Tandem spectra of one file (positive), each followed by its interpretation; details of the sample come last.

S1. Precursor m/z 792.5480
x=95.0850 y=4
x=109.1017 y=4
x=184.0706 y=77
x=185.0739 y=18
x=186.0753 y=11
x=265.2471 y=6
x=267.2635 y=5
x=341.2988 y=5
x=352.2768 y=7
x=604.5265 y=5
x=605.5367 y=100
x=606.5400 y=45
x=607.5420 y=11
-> Best ion formula, uncertain: C43H80NNaO8P+. This ion alone may not settle the call. Retention 446 s.

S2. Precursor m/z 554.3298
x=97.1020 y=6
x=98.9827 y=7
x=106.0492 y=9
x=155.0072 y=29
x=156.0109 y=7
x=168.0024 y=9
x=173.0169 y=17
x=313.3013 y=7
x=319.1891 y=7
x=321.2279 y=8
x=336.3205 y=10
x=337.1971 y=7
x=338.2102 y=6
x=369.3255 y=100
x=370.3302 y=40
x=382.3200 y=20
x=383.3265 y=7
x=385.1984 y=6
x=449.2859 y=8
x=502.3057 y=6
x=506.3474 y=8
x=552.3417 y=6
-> By mass alone: 106.0492 C3H8NO3+, 97.1020 C7H13+. Retention 447 s.

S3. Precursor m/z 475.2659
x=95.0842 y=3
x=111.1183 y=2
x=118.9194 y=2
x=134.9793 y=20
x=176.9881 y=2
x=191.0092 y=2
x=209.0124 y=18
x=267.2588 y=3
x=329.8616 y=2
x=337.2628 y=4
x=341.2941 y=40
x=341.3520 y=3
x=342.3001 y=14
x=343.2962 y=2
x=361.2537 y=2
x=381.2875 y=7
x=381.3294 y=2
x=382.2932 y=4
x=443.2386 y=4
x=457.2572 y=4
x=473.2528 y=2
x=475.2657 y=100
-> Neutral losses: H2O to 457.2572, CH4O to 443.2386. Retention 453 s.

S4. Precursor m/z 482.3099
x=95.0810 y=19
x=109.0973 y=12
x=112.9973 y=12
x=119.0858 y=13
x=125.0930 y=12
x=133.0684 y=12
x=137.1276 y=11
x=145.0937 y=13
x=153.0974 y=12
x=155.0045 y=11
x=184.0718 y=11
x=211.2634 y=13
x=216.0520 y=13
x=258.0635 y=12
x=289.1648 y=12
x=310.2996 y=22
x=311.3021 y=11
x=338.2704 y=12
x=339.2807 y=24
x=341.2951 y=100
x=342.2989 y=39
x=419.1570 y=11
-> Unknown. Retention 464 s.

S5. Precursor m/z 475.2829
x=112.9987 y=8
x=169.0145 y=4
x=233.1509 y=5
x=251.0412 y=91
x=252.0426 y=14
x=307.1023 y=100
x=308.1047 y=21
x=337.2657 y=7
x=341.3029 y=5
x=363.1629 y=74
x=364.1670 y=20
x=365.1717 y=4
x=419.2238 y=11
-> Best ion formula, uncertain: C24H44O7P+. This ion alone may not settle the call. Some main peaks are unassigned, so the spectrum may be mixed. Retention 484 s.

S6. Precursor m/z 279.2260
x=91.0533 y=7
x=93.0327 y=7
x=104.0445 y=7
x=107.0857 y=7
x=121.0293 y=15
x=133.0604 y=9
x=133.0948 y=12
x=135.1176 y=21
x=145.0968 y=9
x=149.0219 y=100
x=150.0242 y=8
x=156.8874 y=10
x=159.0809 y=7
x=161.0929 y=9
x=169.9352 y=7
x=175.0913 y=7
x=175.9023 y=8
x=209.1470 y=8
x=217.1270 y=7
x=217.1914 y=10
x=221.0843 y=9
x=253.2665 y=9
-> No annotation. Retention 487 s.

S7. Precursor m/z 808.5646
x=146.9802 y=79
x=184.0707 y=100
x=465.2272 y=5 C21H38O9P+
x=603.5212 y=21 C35H71O7+
x=604.5225 y=8
x=605.5273 y=4
x=625.5035 y=44
x=626.5038 y=25
x=627.5126 y=6 C37H72O5P+
x=749.4918 y=39
x=750.4930 y=17
x=751.4969 y=5
x=808.5640 y=47 C42H83NO11P+ (precursor)
-> Best ion formula, uncertain: C42H83NO11P+. This scan alone may not settle the call. (p = 0.62). Retention 500 s.
Possible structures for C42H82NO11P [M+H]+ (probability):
  CCCCCCCCCCCCCCCC(=O)OCC(COP(=O)([O-])OCC[N+](C)(C)C)OC(=O)CCCCCCCC1OOC(CCCCCCCC)O1 35%
  not listed 65%

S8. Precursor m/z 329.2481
x=91.0541 y=33 C7H7+
x=105.0719 y=27
x=107.0863 y=29 C8H11+
x=117.0728 y=40
x=119.0878 y=47
x=121.1035 y=47
x=131.0870 y=71 C10H11+
x=133.1019 y=39 C10H13+
x=135.1178 y=27 C10H15+
x=143.0872 y=39 C11H11+
x=145.1012 y=100 C11H13+
x=149.1349 y=23
x=157.1041 y=22
x=159.1174 y=42 C12H15+
x=161.1343 y=61 C12H17+
x=163.1498 y=33 C12H19+
x=173.1329 y=28 C13H17+
x=175.1507 y=22
x=181.1005 y=30
x=189.1644 y=28 C14H21+
x=310.3123 y=23
x=329.2475 y=61 C22H33O2+ (precursor)
-> Probably FA 22:6, C22H32O2, as [M+H]+. (p = 0.83). Retention 511 s.

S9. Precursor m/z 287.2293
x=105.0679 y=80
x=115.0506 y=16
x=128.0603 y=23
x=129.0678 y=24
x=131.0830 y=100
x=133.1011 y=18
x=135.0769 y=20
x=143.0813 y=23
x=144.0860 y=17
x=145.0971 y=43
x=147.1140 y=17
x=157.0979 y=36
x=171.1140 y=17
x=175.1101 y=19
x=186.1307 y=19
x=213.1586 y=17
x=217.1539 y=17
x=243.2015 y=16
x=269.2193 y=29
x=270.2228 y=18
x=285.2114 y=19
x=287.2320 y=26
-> Neutral losses: H2O to 269.2193. Retention 517 s.

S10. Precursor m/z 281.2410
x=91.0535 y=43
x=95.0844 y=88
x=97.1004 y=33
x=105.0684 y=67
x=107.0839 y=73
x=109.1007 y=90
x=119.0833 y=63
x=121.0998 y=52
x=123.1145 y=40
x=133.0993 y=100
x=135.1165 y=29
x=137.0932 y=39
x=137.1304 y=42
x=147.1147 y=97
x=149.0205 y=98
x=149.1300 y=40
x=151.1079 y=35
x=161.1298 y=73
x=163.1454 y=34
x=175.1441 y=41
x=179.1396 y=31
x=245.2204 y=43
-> Neutral losses: 2 H2O to 245.2204. Retention 521 s.

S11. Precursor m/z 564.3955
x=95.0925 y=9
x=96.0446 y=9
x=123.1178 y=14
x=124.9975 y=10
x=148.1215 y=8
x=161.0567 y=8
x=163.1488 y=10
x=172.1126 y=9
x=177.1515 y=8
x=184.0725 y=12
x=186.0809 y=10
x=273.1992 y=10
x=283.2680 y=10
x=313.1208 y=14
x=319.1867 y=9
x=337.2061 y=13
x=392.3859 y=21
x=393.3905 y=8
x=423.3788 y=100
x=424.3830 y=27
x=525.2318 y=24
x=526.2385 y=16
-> Neutral losses: C2H8NO4P to 423.3788. By mass alone: 163.1488 C12H19+, 123.1178 C9H15+. Retention 525 s.

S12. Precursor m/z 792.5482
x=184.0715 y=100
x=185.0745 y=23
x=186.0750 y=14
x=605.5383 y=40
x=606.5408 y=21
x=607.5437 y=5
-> Best ion formula, uncertain: C43H80NNaO8P+. This ion alone may not settle the call. (p = 0.69). Retention 546 s.

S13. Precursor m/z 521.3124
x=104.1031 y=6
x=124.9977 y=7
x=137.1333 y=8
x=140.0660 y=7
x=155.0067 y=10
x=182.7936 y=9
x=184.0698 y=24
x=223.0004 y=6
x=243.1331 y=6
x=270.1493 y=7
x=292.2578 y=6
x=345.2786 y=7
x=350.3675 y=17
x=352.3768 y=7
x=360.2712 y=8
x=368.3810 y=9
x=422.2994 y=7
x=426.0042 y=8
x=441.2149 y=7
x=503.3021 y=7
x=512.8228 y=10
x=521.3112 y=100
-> Neutral losses: H2O to 503.3021, C6H8O6 to 345.2786. By mass alone: 137.1333 C10H17+. Retention 548 s.

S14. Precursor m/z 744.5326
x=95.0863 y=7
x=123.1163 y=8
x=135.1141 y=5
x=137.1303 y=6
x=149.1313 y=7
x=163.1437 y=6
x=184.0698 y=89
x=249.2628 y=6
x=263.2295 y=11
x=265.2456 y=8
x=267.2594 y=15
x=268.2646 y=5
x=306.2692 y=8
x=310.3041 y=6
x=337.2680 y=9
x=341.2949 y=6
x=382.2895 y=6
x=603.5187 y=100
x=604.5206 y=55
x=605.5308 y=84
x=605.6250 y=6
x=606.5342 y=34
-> Neutral losses: C2H8NO4P to 603.5187. By mass alone: 163.1437 C7H19N2O2+, 95.0863 C7H11+. Retention 555 s.

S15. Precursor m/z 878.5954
x=61.0014 y=8
x=146.9819 y=8 C2H5NaO4P+
x=166.0541 y=11
x=184.0256 y=7 C7H6NO5+
x=184.0699 y=100
x=185.0746 y=18
x=252.2666 y=27
x=264.2612 y=87
x=265.2694 y=10
x=265.3180 y=7
x=282.2700 y=24
x=285.2510 y=8
x=341.2997 y=12
x=388.9018 y=8
x=506.2737 y=7
x=506.4771 y=26 C36H60N+
x=518.4798 y=22
x=519.4846 y=11
x=536.4868 y=45
x=537.4865 y=25
x=556.5164 y=10
x=808.5584 y=9
-> Best ion formula, uncertain: C47H86NNaO10P+. This ion alone may not settle the call. (p = 0.60). Retention 558 s.

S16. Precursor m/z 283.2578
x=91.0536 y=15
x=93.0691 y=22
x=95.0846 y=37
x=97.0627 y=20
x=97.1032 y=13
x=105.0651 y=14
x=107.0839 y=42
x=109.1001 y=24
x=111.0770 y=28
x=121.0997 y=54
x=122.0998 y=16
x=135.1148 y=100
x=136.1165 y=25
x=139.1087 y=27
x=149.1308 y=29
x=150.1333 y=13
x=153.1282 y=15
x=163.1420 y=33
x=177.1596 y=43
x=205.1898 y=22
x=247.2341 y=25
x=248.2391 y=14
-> No confident match or formula. Retention 562 s.

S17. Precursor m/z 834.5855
x=135.1220 y=4
x=146.9815 y=14
x=168.0681 y=4
x=184.0729 y=100 C5H15NO4P+
x=185.0744 y=16
x=186.0768 y=5
x=204.0855 y=4 C8H14NO5+
x=341.3063 y=5 C21H41O3+
x=395.3102 y=5
x=649.5026 y=8 C39H69O7+
x=651.5226 y=9
x=652.5226 y=9
x=652.5867 y=14
x=653.5396 y=8
x=653.5906 y=7
x=654.6011 y=4
x=655.4932 y=5
x=775.5125 y=7 C41H76O11P+ loss of C3H9N
x=776.5128 y=6 C40H75NO11P+ loss of C4H10
x=776.5851 y=12
x=777.5908 y=8
x=834.5809 y=9 C44H85NO11P+ (precursor)
-> Probably PC 36:2;O3, C44H84NO11P, as [M+H]+. This scan alone may not settle the call. (p = 0.71). Retention 606 s.

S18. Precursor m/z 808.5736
x=146.9823 y=100
x=184.0728 y=50 C5H15NO4P+
x=465.2340 y=5
x=541.3777 y=4 C30H53O8+
x=603.5272 y=25
x=604.5309 y=11
x=625.5095 y=65
x=626.5123 y=23
x=627.5165 y=7
x=665.3708 y=4
x=724.4418 y=6
x=749.4999 y=46 C39H74O11P+ loss of C3H9N
x=750.5034 y=21
x=751.5057 y=6
x=808.5732 y=79 C42H83NO11P+ (precursor)
-> Best ion formula, uncertain: C42H83NO11P+. This scan alone may not settle the call. (p = 0.73). Retention 610 s.

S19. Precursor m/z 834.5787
x=146.9812 y=20
x=184.0725 y=100 C5H15NO4P+
x=185.0763 y=7
x=341.3004 y=7
x=651.5263 y=8
x=652.5931 y=9 C40H78NO5+
x=653.5894 y=5
x=775.5128 y=6 C41H76O11P+ loss of C3H9N
x=776.5791 y=16 C42H83NO9P+ loss of C2H2O2
x=777.5809 y=7
x=834.5818 y=12 C44H85NO11P+ (precursor)
-> Tentatively the lipid PC 36:2;O3 (C44H84NO11P, [M+H]+). This scan alone may not settle the call. (p = 0.61). Retention 612 s.

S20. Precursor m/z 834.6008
x=138.0577 y=6
x=146.9831 y=26
x=184.0758 y=100
x=185.0785 y=7
x=186.0765 y=7 C8H12NO4+
x=204.0886 y=12 C8H14NO5+
x=282.2816 y=6 C18H36NO+
x=300.2918 y=5 C18H38NO2+
x=629.5541 y=5 C41H73O4+
x=651.5359 y=9
x=652.6017 y=9
x=653.6062 y=9
x=654.6160 y=5
x=664.6290 y=6 C42H82NO4+
x=682.6290 y=10
x=775.5323 y=9 C45H76O8P+ loss of C3H9N
x=776.5245 y=5 C44H75NO8P+ loss of C4H10
x=776.5915 y=12 C46H83NO6P+ loss of C2H2O2
x=777.5242 y=5
x=777.5992 y=5
x=834.5984 y=19 C48H85NO8P+ (precursor)
-> Likely formula C48H84NO8P ([M+H]+, ion C48H85NO8P+). Likely class: Glycerophospholipids. (p = 0.84). Retention 646 s.

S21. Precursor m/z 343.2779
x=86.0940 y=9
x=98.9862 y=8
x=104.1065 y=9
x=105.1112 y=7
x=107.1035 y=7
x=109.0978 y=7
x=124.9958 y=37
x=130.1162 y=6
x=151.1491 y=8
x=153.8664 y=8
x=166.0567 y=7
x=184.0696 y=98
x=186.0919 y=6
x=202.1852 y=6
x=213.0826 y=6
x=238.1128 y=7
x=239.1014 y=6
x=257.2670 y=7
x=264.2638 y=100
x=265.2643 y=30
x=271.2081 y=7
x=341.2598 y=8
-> By mass alone: 151.1491 C11H19+, 104.1065 C5H14NO+. Retention 647 s.

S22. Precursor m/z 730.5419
x=121.0956 y=7
x=123.1130 y=7
x=146.9785 y=9
x=149.1280 y=8
x=184.0672 y=96
x=185.0730 y=9
x=294.3085 y=6
x=306.2722 y=7
x=307.2888 y=18
x=308.2870 y=6
x=337.2608 y=100
x=338.2655 y=28
x=339.2756 y=38
x=340.2789 y=13
x=392.2755 y=35
x=393.2797 y=8
x=543.4777 y=9 C36H63O3+
x=544.4748 y=10 C35H62NO3+
x=587.5077 y=13 C38H67O4+
x=589.5340 y=7 C35H74O4P+
x=591.5117 y=7 C34H72O5P+
x=727.5286 y=7
-> Best ion formula, uncertain: C40H77NO8P+. This scan alone may not settle the call. (p = 0.75). Retention 655 s.

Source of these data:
Source: Homo sapiens
Acquired on: maXis
Run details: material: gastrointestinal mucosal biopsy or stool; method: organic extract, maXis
Title: Human dataset
Accession: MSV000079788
